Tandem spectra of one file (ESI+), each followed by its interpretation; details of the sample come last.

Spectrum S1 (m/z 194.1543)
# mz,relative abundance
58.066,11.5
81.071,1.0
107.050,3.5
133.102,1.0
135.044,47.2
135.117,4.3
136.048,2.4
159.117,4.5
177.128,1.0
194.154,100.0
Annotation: Ion C12H20NO+, likely [M+H]+ of C12H19NO; structure open. Retention time: 0.6 min.

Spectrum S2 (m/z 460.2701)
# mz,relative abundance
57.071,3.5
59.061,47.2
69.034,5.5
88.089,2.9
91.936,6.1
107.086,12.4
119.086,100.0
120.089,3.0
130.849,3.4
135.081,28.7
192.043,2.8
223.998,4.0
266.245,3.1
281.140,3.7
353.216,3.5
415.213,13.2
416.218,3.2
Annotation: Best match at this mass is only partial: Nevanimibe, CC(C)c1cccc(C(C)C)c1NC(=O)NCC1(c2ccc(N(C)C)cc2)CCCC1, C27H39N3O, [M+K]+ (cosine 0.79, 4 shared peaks). No formula scored well. Precursor loses C2H7N to 415.213. Fragments with one fitting formula: 119.086 C9H11+, 107.086 C8H11+, 69.034 C4H5O+, 59.061 C2H7N2+. Retention time: 0.6 min.

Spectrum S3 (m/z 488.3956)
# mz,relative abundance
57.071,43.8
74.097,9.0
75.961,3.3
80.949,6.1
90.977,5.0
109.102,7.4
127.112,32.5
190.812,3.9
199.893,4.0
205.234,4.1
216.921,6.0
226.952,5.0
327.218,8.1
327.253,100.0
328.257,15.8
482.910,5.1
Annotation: Best ion formula, uncertain: C27H54NO6+. Retention time: 0.6 min.
Annotated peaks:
  57.071 = C4H9+
  109.102 = C8H13+
  127.112 = C8H15O+
  327.253 = C19H35O4+

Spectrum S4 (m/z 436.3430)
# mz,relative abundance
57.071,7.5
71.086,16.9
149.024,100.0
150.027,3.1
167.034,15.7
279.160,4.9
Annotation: Ion C26H46NO4+, likely [M+NH4]+ of C26H42O4; structure open. Class: Benzene and substituted derivatives. Retention time: 0.6 min.
Annotated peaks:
  57.071 = C4H9+
  71.086 = C5H11+
  149.024 = C8H5O3+
  167.034 = C8H7O4+
  279.160 = C16H23O4+
Ranked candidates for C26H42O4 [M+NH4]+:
  Dinonyl phthalate, CCCCCCCCCOC(=O)c1ccccc1C(=O)OCCCCCCCCC, p=0.11
  Octyl decyl phthalate, CCCCCCCCCCOC(=O)c1ccccc1C(=O)OCCCCCCCC, p=0.05
  1-O-heptyl 2-O-undecyl benzene-1,2-dicarboxylate, CCCCCCCCCCCOC(=O)c1ccccc1C(=O)OCCCCCCC, p=0.04
  bis(2-ethylheptyl) benzene-1,2-dicarboxylate, CCCCCC(CC)COC(=O)c1ccccc1C(=O)OCC(CC)CCCCC, p=0.03
  not listed, p=0.77

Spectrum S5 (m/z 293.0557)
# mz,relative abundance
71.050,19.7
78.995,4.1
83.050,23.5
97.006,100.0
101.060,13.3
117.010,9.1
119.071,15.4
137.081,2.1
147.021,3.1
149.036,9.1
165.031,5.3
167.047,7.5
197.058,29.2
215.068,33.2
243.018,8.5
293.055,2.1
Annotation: Ion C7H19O8P2+, likely [M+H]+ of C7H18O8P2; structure open. Class: Organic phosphonic acids and derivatives. This scan alone may not settle the call. Retention time: 0.6 min.
Annotated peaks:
  71.050 = C4H7O+
  83.050 = C5H7O+
  97.006 = CH6O3P+
  101.060 = C5H9O2+
  119.071 = C5H11O3+
  149.036 = C5H10O3P+
  165.031 = C5H10O4P+
  167.047 = C5H12O4P+
  197.058 = C6H14O5P+ (loss of CH5O3P)
  243.018 = C6H13O6P2+ (loss of CH6O2)
  293.055 = C7H19O8P2+ precursor
Ranked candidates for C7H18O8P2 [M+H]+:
  CP(=O)(O)OCC(CO)(CO)COP(C)(=O)O, p=0.37
  not listed, p=0.63

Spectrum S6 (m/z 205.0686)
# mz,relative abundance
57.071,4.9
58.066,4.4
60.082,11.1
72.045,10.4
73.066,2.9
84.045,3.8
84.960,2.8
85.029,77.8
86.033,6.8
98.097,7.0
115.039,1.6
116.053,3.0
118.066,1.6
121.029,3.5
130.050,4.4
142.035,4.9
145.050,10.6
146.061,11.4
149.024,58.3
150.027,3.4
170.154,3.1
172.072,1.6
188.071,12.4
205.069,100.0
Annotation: [M+Na]+ of C6H14O6; probably Mannitol, OCC(O)C(O)C(O)C(O)CO or a near isomer. Retention time: 0.8 min.

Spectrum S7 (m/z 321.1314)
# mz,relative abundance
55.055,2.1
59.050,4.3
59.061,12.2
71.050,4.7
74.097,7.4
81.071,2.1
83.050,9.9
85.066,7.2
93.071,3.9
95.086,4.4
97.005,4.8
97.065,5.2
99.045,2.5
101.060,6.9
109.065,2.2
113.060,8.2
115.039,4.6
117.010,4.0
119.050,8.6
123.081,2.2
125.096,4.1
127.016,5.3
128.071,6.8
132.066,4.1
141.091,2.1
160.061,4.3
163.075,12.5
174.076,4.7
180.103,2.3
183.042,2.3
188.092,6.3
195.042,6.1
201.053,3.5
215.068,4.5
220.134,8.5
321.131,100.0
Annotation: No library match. Formula candidates: C13H17N6O4+ (score 0.14, explains 91%). Fragments with one fitting formula: 132.066 C5H10NO3+, 115.039 C5H7O3+, 109.065 C7H9O+, 95.086 C7H11+, 93.071 C7H9+, 85.066 C5H9O+, 83.050 C5H7O+, 81.071 C6H9+, 74.097 C4H12N+, 71.050 C4H7O+, 59.061 C2H7N2+, 59.050 C3H7O+, 55.055 C4H7+. Retention time: 0.8 min.

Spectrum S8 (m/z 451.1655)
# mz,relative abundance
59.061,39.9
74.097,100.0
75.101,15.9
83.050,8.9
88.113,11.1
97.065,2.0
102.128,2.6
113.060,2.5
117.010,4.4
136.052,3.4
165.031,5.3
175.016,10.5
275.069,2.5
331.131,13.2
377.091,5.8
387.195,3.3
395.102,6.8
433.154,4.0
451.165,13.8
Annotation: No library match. Formula candidates: C21H28N2O7P+ (score 0.10, explains 93%). Fragments with one fitting formula: 88.113 C5H14N+, 83.050 C5H7O+, 74.097 C4H12N+, 59.061 C2H7N2+. Retention time: 0.8 min.

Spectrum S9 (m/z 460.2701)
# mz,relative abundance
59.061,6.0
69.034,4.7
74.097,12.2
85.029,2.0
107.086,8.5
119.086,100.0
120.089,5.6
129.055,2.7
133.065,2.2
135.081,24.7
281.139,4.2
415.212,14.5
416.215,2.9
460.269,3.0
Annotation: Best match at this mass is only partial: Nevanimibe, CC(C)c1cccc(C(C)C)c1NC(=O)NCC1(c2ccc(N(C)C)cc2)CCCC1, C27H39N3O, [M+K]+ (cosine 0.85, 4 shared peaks). No formula scored well. Fragments with one fitting formula: 119.086 C9H11+, 107.086 C8H11+, 74.097 C4H12N+, 59.061 C2H7N2+. Retention time: 0.9 min.

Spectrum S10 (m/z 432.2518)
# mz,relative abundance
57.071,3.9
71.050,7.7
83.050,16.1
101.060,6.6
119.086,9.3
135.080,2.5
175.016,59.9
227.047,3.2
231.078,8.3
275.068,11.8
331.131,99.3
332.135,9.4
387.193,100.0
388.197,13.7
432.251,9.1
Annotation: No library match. Formula candidates: C21H39NO6P+ (score 0.43, explains 84%). Fragments with one fitting formula: 119.086 C9H11+, 101.060 C5H9O2+, 83.050 C5H7O+, 71.050 C4H7O+. Retention time: 0.9 min.

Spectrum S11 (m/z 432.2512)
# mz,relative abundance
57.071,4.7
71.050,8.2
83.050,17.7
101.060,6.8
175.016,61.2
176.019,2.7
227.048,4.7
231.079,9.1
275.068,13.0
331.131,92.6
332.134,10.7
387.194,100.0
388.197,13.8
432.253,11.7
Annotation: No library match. No formula scored well. Precursor loses C2H7N to 387.194. Fragments with one fitting formula: 101.060 C5H9O2+, 83.050 C5H7O+, 71.050 C4H7O+. Retention time: 1.0 min.

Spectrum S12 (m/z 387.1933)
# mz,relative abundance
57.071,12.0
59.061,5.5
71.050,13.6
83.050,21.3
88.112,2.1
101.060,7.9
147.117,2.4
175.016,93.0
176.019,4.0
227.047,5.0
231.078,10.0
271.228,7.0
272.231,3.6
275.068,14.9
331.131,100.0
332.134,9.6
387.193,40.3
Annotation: Best ion formula, uncertain: C21H27N2O5+. Retention time: 1.0 min.
Annotated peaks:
  57.071 = C4H9+
  59.061 = C2H7N2+
  71.050 = C4H7O+
  83.050 = C5H7O+
  101.060 = C5H9O2+
  227.047 = C12H7N2O3+
  231.078 = C12H11N2O3+
  275.068 = C13H11N2O5+
  331.131 = C17H19N2O5+ (loss of C4H8)
  387.193 = C21H27N2O5+ precursor

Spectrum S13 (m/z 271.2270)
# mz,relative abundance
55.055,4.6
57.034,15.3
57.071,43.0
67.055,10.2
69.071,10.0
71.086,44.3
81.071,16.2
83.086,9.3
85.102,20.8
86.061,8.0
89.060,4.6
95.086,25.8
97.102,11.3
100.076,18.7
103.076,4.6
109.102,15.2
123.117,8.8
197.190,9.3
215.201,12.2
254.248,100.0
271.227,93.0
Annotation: The ion is C16H31O3+. Class: Glycerolipids. Retention time: 1.1 min.
Annotated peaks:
  55.055 = C4H7+
  57.034 = C3H5O+
  57.071 = C4H9+
  67.055 = C5H7+
  69.071 = C5H9+
  71.086 = C5H11+
  81.071 = C6H9+
  83.086 = C6H11+
  85.102 = C6H13+
  95.086 = C7H11+
  97.102 = C7H13+
  103.076 = C5H11O2+
  109.102 = C8H13+
  123.117 = C9H15+
  197.190 = C13H25O+ (loss of C3H6O2)
  215.201 = C13H27O2+ (loss of C3H4O)
  271.227 = C16H31O3+ precursor

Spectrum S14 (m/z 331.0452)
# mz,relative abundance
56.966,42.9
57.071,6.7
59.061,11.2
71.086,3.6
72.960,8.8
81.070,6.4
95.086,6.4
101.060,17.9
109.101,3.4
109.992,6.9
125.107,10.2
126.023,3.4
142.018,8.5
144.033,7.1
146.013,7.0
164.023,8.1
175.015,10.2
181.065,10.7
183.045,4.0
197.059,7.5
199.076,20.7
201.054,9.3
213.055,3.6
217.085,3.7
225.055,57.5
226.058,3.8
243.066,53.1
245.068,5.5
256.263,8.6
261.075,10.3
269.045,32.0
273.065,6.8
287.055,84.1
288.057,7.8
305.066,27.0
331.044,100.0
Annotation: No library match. No formula scored well. Precursor loses CO2 to 287.055. Fragments with one fitting formula: 125.107 C7H13N2+, 95.086 C7H11+, 81.070 C6H9+, 59.061 C2H7N2+, 57.071 C4H9+. Retention time: 1.1 min.

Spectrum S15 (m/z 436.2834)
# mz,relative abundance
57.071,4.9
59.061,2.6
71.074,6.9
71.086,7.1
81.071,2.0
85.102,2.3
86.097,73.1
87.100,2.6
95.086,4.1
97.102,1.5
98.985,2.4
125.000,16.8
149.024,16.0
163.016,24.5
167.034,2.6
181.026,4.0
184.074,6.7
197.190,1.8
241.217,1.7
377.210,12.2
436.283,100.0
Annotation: Tentatively the lipid LPC 13:0 (C21H44NO7P, [M+H-H2O]+). Another ion of the same compound would help confirm this. Retention time: 1.1 min.
Annotated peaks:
  57.071 = C4H9+
  71.086 = C5H11+
  86.097 = C5H12N+
  95.086 = C7H11+
  125.000 = C2H6O4P+
  149.024 = C8H5O3+
  163.016 = C5H8O4P+
  181.026 = C5H10O5P+
  184.074 = C5H15NO4P+
  377.210 = C18H34O6P+ (loss of C3H9N)
  436.283 = C21H43NO6P+ precursor

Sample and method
Sample origin: Homo sapiens
Study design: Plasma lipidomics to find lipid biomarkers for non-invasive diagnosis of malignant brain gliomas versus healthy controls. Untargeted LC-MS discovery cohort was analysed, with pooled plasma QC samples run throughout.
Material: plasma
Extract: chloroform/methanol (2:1)
Dataset: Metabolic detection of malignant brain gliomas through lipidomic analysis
